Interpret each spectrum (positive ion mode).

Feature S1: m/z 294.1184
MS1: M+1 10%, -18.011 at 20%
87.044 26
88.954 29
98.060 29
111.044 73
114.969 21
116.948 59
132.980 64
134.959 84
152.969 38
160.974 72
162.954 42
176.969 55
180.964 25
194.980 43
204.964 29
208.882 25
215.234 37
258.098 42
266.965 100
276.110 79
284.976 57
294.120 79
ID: Likely formula C11H19NO8 ([M+H]+, ion C11H20NO8+). Some main peaks are unassigned, so the spectrum may be mixed. RT = 2.1 min CE 40.

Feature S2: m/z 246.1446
55.935 51
70.066 100 C4H8N+
72.081 94 C4H10N+
72.938 32
84.045 41 C4H6NO+
84.081 24 C5H10N+
86.097 63 C5H12N+
90.948 21
100.076 37 C5H10NO+
118.086 26 C5H12NO2+
148.060 33 C5H10NO4+ (C5H10N2 lost)
152.070 44 C8H10NO2+ (C2H10N2O2 lost)
183.913 66
191.971 22
200.092 44 C9H14NO4+ (CH6N2 lost)
201.923 26
210.076 28
213.922 21
216.910 23
216.937 34
227.937 59
229.118 21
ID: Likely formula C10H19N3O4 ([M+H]+, ion C10H20N3O4+). Confidence 0.79. The spectrum may be mixed. RT = 2.1 min CE 40.

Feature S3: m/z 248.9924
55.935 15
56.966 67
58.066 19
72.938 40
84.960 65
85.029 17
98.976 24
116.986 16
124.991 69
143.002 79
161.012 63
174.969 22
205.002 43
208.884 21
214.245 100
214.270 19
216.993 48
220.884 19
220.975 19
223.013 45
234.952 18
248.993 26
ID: By mass alone: 85.029 C4H5O2+. No confident formula. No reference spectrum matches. The spectrum may be mixed. RT = 2.1 min CE 40.

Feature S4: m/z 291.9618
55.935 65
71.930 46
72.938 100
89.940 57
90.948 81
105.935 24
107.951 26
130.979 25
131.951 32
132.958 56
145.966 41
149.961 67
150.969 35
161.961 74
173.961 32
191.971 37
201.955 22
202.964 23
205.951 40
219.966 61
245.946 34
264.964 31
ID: Reads as inorganic or metal-containing ion. Confidence 0.80. The spectrum may be mixed. RT = 2.1 min CE 40.

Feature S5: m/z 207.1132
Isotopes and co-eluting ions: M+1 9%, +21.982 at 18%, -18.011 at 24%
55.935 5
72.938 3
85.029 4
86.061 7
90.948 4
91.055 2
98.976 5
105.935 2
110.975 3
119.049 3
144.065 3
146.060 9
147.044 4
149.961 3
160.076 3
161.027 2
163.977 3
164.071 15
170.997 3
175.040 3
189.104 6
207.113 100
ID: Tentative composition C11H15N2O2+. RT = 2.1 min CE 40.

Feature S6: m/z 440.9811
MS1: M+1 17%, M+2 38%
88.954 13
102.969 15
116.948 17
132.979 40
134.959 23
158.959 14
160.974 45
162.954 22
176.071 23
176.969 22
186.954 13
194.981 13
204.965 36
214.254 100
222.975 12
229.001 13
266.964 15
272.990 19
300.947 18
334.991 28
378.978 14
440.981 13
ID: Reads as inorganic or metal-containing ion. Confidence 0.65. RT = 2.1 min CE 40.

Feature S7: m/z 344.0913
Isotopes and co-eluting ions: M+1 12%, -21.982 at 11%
85.029 1 C4H5O2+
112.022 2 C5H6NS+
136.076 1 C8H10NO+
144.959 1 C4HO4S+
151.033 2 C7H7N2S+
153.066 8 C7H9N2O2+
165.066 5 C8H9N2O2+
167.082 1 C8H11N2O2+
182.082 3 C9H12NO3+
191.082 1 C10H11N2O2+
197.038 16 C8H9N2O2S+
223.054 2 C10H11N2O2S+
225.070 11 C10H13N2O2S+
238.975 2
241.064 10 C10H13N2O3S+
269.059 13 C11H13N2O4S+ (C2H5NO2 lost)
280.076 6 C12H14N3O3S+ (CH2O2 + H2O lost)
298.086 3 C12H16N3O4S+ (CH2O2 lost)
300.953 1
326.081 22 C13H16N3O5S+ (H2O lost)
327.083 2
344.091 100 C13H18N3O6S+ (precursor)
ID: Likely formula C13H17N3O6S ([M+H]+, ion C13H18N3O6S+). Confidence 0.71. RT = 2.1 min CE 40.

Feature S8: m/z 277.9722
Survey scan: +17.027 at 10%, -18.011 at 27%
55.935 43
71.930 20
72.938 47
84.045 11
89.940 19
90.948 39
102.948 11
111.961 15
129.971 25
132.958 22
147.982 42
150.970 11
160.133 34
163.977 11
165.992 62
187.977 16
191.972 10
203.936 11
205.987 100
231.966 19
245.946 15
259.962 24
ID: Reads as inorganic or metal-containing ion. Confidence 0.80. RT = 2.1 min CE 40.

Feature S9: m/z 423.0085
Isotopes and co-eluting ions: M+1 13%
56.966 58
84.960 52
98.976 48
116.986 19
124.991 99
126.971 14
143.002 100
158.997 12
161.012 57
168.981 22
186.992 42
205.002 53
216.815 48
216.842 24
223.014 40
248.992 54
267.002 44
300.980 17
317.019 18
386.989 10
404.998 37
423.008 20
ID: Probably not a sample metabolite as such: calcium adduct ion, CaC13H14NO11Na+. Confidence 0.69. RT = 2.1 min CE 40.

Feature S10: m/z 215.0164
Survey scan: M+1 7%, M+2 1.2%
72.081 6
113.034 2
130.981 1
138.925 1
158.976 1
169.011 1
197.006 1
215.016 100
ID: The ion is C6H8NaO7+. RT = 2.1 min CE 40.

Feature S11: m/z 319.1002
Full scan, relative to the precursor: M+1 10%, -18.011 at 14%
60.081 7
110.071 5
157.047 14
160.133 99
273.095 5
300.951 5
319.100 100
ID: Tentative composition C11H20NaO9+. The call may need more than this one scan. RT = 2.2 min CE 40.

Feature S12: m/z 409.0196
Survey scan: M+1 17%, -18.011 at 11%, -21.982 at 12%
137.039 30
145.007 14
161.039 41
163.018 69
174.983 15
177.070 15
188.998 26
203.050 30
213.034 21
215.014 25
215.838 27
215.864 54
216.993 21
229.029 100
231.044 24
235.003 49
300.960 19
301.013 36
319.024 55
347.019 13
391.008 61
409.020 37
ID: Reads as metal adduct ion. Confidence 0.76. RT = 2.2 min CE 40.

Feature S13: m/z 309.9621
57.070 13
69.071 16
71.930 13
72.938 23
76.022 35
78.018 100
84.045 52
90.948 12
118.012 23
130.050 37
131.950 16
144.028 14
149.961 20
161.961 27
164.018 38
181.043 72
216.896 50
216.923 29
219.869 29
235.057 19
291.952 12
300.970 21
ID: By mass alone: 84.045 C4H6NO+, 69.071 C5H9+, 57.070 C4H9+. Often a marker: 84.045 (glutamate or glutamine fragment); isomers are possible. No confident formula. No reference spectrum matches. The spectrum may be mixed. RT = 2.2 min CE 40.

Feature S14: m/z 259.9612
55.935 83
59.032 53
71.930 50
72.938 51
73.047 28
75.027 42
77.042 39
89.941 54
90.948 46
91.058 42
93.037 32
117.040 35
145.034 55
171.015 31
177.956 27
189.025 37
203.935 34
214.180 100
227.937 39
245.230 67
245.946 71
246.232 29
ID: Probably not a sample metabolite as such: iron adduct ion, FeC4H11NO6Cl+. Confidence 0.89. The spectrum may be mixed. RT = 2.2 min CE 40.

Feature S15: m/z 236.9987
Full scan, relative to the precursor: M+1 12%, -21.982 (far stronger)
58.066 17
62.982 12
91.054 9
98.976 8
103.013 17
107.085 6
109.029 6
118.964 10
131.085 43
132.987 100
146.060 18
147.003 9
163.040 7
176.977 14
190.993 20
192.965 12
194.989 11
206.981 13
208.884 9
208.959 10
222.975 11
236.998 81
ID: Reads as inorganic or metal-containing ion. This scan alone may not settle the call. Confidence 0.78. RT = 2.2 min CE 40.

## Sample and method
Organism: Triticum aestivum
MS platform: Thermo Q Exactive HF-X Orbitrap
Strain: Zhoumai 22
Extract: 80% methanol
Method: positive polarity, C18
Material: grain
Sample: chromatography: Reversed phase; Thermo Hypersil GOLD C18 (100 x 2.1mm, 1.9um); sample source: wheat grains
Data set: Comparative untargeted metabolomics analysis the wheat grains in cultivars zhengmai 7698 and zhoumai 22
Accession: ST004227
